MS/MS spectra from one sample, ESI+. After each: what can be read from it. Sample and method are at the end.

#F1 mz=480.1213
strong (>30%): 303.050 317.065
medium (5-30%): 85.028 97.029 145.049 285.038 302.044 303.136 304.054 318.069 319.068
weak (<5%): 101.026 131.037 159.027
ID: Ion formula probably C22H23O12+. What was isolated is the M+1 isotope of that ion. RT = 475 s

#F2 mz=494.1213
strong (>30%): 113.022 [C5H5O3+] 216.067 [C15H8N2+•] 245.030 303.048 365.082
medium (5-30%): 85.029 [C4H5O2+] 173.047 [C10H7NO2+•] 244.039 304.054 317.070 [C13H17O7S+ (loss of C8H7N3O2)] 347.070 [C16H15N2O5S+ (loss of C5H9NO4)] 366.085 419.086 494.124 [C21H24N3O9S+ precursor]
ID: [M+H]+ of C21H23N3O9S; a weak lead is CC1=C(SCC(NC(=O)CCC(N)C(=O)O)C(=O)NCC(=O)O)C(=O)c2c(O)cccc2C1=O or something close to it. Likely class: Carboxylic acids and derivatives. RT = 481 s.
Candidates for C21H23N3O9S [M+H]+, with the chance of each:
  CC1=C(SCC(NC(=O)CCC(N)C(=O)O)C(=O)NCC(=O)O)C(=O)c2c(O)cccc2C1=O: 33%
  other: 67%

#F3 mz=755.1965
strong (>30%): 123.044 [C7H7O2+] 127.039 [C6H7O3+] 139.039 [C7H7O3+] 163.038 [C9H7O3+] 177.055 [C10H9O3+] 273.077 287.048
medium (5-30%): 141.043 247.066 [C6H15O10+] 259.066 [C7H15O10+] 275.059 [C7H15O11+] 290.075 427.103 [C22H19O9+] 468.141 [C25H24O9+•]
ID: Ion C40H35O15+, likely [M+H]+ of C40H34O15; structure open. This scan alone may not settle the call. RT = 507 s.
Candidates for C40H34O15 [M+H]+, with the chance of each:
  COc1cc(C=CC(=O)OC2Cc3c(O)cc(O)c(C4c5c(O)cc(O)cc5OC(c5ccc(O)c(O)c5)C4O)c3OC2c2ccc(O)c(O)c2)ccc1O (in silico): 14%
  other: 86%

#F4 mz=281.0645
strong (>30%): 79.018 [C5H3O+] 153.017 [C7H5O4+ (loss of C6H8O3)]
medium (5-30%): 83.049 [C5H7O+ (loss of C8H6O6)] 97.028 [C5H5O2+ (loss of C8H8O5)] 119.043 125.024 [C6H5O3+ (loss of C7H8O4)] 131.052 143.033 [C6H7O4+ (loss of C7H6O3)] 154.020 155.020 161.059 [C10H9O2+ (loss of C3H4O5)] 183.033 184.040 190.975
ID: Composition C13H13O7+; not identified further. This scan alone may not settle the call. RT = 548 s

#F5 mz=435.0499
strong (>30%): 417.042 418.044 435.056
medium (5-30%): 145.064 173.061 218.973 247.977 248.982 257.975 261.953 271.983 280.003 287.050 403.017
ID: Neutral losses: H2O to 417.042. No formula scored well. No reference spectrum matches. RT = 545 s

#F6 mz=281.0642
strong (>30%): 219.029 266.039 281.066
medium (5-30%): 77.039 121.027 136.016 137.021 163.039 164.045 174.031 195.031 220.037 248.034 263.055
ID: Ion formula probably C13H13O7+. This scan alone may not settle the call. RT = 571 s

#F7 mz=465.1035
strong (>30%): 303.049 [C15H11O7+ (loss of C6H10O5)]
medium (5-30%): 151.037 153.017 167.058 258.052 287.051 288.057 294.085 302.068 303.085 [C16H15O6+ (loss of C5H6O6)] 304.060 304.305 323.106 327.056 [C10H15O12+ (loss of C11H6)]
ID: Composition C21H21O12+; not identified further. This scan alone may not settle the call. RT = 504 s

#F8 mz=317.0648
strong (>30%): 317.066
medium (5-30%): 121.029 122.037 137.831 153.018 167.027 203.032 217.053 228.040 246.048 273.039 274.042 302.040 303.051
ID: Composition C16H13O7+; not identified further. RT = 477 s

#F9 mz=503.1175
strong (>30%): 279.064 [C17H11O4+] 341.066 [C18H13O7+ (loss of C6H10O5)]
medium (5-30%): 167.070 [C9H11O3+] 170.932 251.070 [C16H11O3+] 252.073 269.081 [C16H13O4+] 280.070 282.050 283.055 295.057 323.051 342.072 503.118 [C24H23O12+ precursor]
ID: Ion formula probably C24H23O12+. This scan alone may not settle the call. RT = 553 s.
Candidates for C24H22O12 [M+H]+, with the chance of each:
  O=C(O)C1=CC2=C(OC3OC(CO)C(O)C(O)C3O)C(c3ccc(O)cc3)Oc3cc(O)cc(c32)O1: 10%
  Cc1cc2c(OC3OC(CO)C(O)C(O)C3O)c(-c3cc(O)c(O)c(O)c3)oc3cc(=O)cc(o1)c32: 9%
  other: 81%

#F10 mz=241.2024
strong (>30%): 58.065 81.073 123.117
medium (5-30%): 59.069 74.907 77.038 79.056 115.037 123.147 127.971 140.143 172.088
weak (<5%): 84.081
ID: By mass alone: 140.143 C9H18N+, 58.065 C3H8N+. No formula scored well. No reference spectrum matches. RT = 490 s

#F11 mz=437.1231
strong (>30%): 139.039 [C7H7O3+] 147.043 [C9H7O2+]
medium (5-30%): 83.082 111.045 118.059 119.052 120.048 121.027 140.038 145.053 149.096 [C10H13O+] 168.078 391.033 421.081
ID: Ion C24H21O8+, likely [M+H]+ of C24H20O8; structure open. This scan alone may not settle the call. RT = 570 s

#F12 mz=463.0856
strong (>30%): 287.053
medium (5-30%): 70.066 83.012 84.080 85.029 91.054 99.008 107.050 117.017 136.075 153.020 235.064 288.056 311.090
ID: By mass alone: 107.050 C7H7O+, 99.008 C4H3O3+, 91.054 C7H7+, 85.029 C4H5O2+, 84.080 C5H10N+, 83.012 C4H3O2+, 70.066 C4H8N+. Possible markers: 70.066 (proline immonium). No formula scored well. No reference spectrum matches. RT = 466 s

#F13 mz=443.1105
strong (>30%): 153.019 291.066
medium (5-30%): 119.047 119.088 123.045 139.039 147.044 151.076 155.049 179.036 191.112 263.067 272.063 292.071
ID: By mass alone: 151.076 C9H11O2+, 123.045 C7H7O2+. No formula scored well. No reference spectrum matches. RT = 591 s

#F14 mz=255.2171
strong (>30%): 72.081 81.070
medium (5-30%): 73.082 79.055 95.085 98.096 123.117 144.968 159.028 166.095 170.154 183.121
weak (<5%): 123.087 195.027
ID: By mass alone: 170.154 C10H20NO+, 98.096 C6H12N+, 72.081 C4H10N+. Formula candidates: C13H27N4O+ (65% of fragment height). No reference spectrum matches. RT = 479 s

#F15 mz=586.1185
strong (>30%): 153.017 [C7H5O4+] 271.060 [C15H11O5+]
medium (5-30%): 55.019 [C3H3O+] 83.968 123.044 [C7H7O2+] 139.037 147.041 179.034 [C9H7O4+] 180.025 187.040 247.058 [C17H11S+] 274.059 [C7H16NO8S+] 283.061 299.047
ID: Ion formula probably C24H28NO14S+. This scan alone may not settle the call. RT = 462 s

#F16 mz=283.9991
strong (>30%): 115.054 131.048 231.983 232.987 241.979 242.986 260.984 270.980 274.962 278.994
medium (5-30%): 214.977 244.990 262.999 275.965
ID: No formula scored well. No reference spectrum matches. RT = 542 s

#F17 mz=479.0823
strong (>30%): 303.051 [C15H11O7+ (loss of C6H8O6)]
medium (5-30%): 73.030 85.029 101.021 122.035 137.058 139.038 [C7H7O3+] 158.861 218.260 231.049 [C9H11O7+] 302.039 303.010 304.054 317.061
ID: Ion C21H19O13+, likely [M+H]+ of C21H18O13; structure open. This scan alone may not settle the call. RT = 467 s.
Candidates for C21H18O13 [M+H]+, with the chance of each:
  Quercetin-3-O-glucuronide, O=C(O)C1OC(Oc2c(-c3ccc(O)c(O)c3)oc3cc(O)cc(O)c3c2=O)C(O)C(O)C1O: 23%
  other: 77%

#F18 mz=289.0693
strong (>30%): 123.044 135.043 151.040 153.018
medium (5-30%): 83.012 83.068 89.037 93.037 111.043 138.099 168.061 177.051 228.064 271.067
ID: Ion C15H13O6+, likely [M+H]+ of C15H12O6; structure open. RT = 489 s

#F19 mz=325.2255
strong (>30%): 86.096 [C5H12N+] 91.054 [C7H7+]
medium (5-30%): 84.080 [C5H10N+] 92.057 233.168 260.987 325.226 [C21H29N2O+ precursor]
weak (<5%): 59.047 160.038 205.174 242.985 244.984 270.993 274.967
ID: Composition C21H29N2O+; not identified further. This scan alone may not settle the call. RT = 549 s

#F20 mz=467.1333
strong (>30%): 139.039 [C7H7O3+]
medium (5-30%): 71.057 111.007 [C5H3O3+] 123.042 131.089 140.039 145.026 177.077 177.104 178.055 253.920 255.083 303.052 338.118
ID: Ion formula probably C25H23O9+. This scan alone may not settle the call. RT = 584 s

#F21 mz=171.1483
strong (>30%): 46.065 [C2H8N+ (loss of C7H11NO)] 55.054 [C4H7+ (loss of C5H12N2O)] 72.045 [C3H6NO+ (loss of C6H13N)] 89.071 [C3H9N2O+ (loss of C6H10)]
medium (5-30%): 73.049 83.086 [C6H11+ (piece *C1CCCCC1)] 125.961 148.021 148.977 171.149 [C9H19N2O+ precursor]
weak (<5%): 47.068 56.057 72.072
ID: Likely 3-Cyclohexyl-1,1-dimethylurea, CN(C)C(=O)NC1CCCCC1 (C9H18N2O, [M+H]+). Likely class: Organic carbonic acids and derivatives. RT = 528 s.
Candidates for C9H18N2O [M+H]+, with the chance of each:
  3-Cyclohexyl-1,1-dimethylurea, CN(C)C(=O)NC1CCCCC1: 79%
  other: 21%

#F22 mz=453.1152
strong (>30%): 139.038 [C7H7O3+]
medium (5-30%): 71.050 [C4H7O+] 117.036 123.043 145.027 [C9H5O2+] 163.036 163.056 273.073 311.117
weak (<5%): 162.939 163.172 287.024 308.027 309.033
ID: Ion formula probably C24H21O9+. This scan alone may not settle the call. RT = 523 s.
Candidates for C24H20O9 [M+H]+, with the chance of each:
  CC(=O)Oc1ccccc1C(=O)OC1Cc2c(O)cc(O)cc2OC1c1ccc(O)c(O)c1: 17%
  Epigallocatechin 3-O-p-coumarate, O=C(C=Cc1ccc(O)cc1)OC1Cc2c(O)cc(O)cc2OC1c1cc(O)c(O)c(O)c1: 10%
  O=C(C=Cc1ccccc1O)OC1Cc2c(O)cc(O)cc2OC1c1cc(O)c(O)c(O)c1: 3%
  Cc1c(O)cc(C=CC(=O)O)c2cc(C3Oc4cc(O)cc(O)c4CC3O)cc(=O)c(O)c12: 3%
  other: 67%

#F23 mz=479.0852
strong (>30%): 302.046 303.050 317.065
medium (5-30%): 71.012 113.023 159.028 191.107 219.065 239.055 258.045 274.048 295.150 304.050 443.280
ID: By mass alone: 113.023 C5H5O3+, 71.012 C3H3O2+. No formula scored well. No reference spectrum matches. RT = 503 s

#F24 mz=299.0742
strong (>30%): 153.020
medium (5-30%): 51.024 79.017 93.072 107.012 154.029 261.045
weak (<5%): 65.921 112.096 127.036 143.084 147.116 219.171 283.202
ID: Ion formula probably C13H15O8+. Some main peaks are unassigned, so the spectrum may be mixed. RT = 560 s

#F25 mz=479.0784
strong (>30%): 303.047 [C15H11O7+ (loss of C6H8O6)] 317.064 [C16H13O7+ (loss of C5H6O6)]
medium (5-30%): 85.030 86.098 97.029 139.041 154.027 159.028 [C6H7O5+] 189.053 [C11H9O3+] 245.024 257.045 [C14H9O5+] 302.043 [C15H10O7+•] 304.052 306.776
ID: [M+H]+ of C21H18O13; a weak lead is Quercetin-3-O-glucuronide, O=C(O)C1OC(Oc2c(-c3ccc(O)c(O)c3)oc3cc(O)cc(O)c3c2=O)C(O)C(O)C1O or something close to it. Likely class: Flavonoids. RT = 490 s

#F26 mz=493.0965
strong (>30%): 317.066 [C16H13O7+ (loss of C6H8O6)]
medium (5-30%): 95.011 113.023 [C5H5O3+] 159.029 [C6H7O5+] 189.050 204.065 216.066 245.028 [C9H9O8+] 262.051 302.041 [C15H10O7+•] 303.049 [C15H11O7+ (loss of C7H10O6)] 318.066 347.069 365.081
ID: [M+H]+ of C22H20O13; probably COc1cc(-c2oc3cc(O)cc(O)c3c(=O)c2OC2OC(C(=O)O)C(O)C(O)C2O)ccc1O or a near isomer. Likely class: Flavonoids. RT = 486 s.
Candidates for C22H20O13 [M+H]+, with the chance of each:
  COc1cc(-c2oc3cc(O)cc(O)c3c(=O)c2OC2OC(C(=O)O)C(O)C(O)C2O)ccc1O: 45%
  COc1cc(-c2oc3cc(O)cc(O)c3c(=O)c2OC(=O)C(O)C(O)C(O)C(O)C=O)ccc1O: 6%
  other: 49%

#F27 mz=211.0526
strong (>30%): 179.027 [C8H7N2OS+ (loss of CH4O)]
medium (5-30%): 78.984 [CH3O2S+ (loss of C8H8N2)] 91.043 131.061 [C8H7N2+ (loss of CH4O2S)] 151.035 180.031
weak (<5%): 66.048 80.049 [C5H6N+ (loss of C4H5NO2S)] 104.049 [C7H6N+ (loss of C2H5NO2S)] 108.088 118.051 120.046 135.119 180.055
ID: Ion C9H11N2O2S+, likely [M+H]+ of C9H10N2O2S; structure open. This scan alone may not settle the call. RT = 527 s

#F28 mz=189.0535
strong (>30%): 115.054 [C9H7+ (loss of C2H2O3)] 121.028 [C7H5O2+ (loss of C4H4O)] 133.065 [C9H9O+ (loss of C2O2)] 161.059 [C10H9O2+ (loss of CO)] 176.045 189.053 [C11H9O3+ precursor]
medium (5-30%): 77.037 [C6H5+ (loss of C5H4O3)] 89.038 [C7H5+ (loss of C4H4O3)] 103.054 [C8H7+ (loss of C3H2O3)] 105.068 111.043 126.045 147.041 171.043 [C11H7O2+ (loss of H2O)]
ID: [M+H]+ of C11H8O3; a weak lead is Plumbagin, CC1=CC(=O)c2c(O)cccc2C1=O or something close to it. RT = 566 s.
Candidates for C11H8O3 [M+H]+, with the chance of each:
  Plumbagin, CC1=CC(=O)c2c(O)cccc2C1=O: 31%
  Isoplumbagin, CC1=CC(=O)c2cccc(O)c2C1=O: 7%
  other: 62%

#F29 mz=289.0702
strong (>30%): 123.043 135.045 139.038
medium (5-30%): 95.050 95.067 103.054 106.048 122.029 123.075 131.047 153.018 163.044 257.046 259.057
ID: Composition C15H13O6+; not identified further. This scan alone may not settle the call. RT = 510 s

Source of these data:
Species: Nepenthes x ventrata
Instrument: Bruker Daltonics maXis series
Study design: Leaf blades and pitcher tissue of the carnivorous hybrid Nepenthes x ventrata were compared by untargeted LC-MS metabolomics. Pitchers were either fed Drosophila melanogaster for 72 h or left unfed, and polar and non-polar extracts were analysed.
Time: 72 h
Material: leaf blade
Extract: polar (methanol buffer)
Treatment: fed Drosophila melanogaster
Method: concentrated injection, positive mode
Title: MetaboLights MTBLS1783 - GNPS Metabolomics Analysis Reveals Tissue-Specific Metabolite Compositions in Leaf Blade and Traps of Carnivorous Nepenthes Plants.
Keywords: GNPS Metabolomics MetaboLights
